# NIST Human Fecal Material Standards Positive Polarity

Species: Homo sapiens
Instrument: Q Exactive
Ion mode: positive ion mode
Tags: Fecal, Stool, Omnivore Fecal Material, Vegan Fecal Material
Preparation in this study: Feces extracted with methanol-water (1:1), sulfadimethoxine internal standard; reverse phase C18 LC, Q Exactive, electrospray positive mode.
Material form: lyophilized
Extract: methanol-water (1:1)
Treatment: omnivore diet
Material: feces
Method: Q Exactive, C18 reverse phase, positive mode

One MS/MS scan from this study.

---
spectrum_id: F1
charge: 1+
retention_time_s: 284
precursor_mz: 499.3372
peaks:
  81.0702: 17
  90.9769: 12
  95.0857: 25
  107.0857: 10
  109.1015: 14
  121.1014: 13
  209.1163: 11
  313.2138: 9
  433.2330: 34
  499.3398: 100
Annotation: Small ions: 121.1014 C9H13+, 109.1015 C8H13+, 107.0857 C8H11+, 95.0857 C7H11+, 81.0702 C6H9+. Formula: undetermined. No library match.
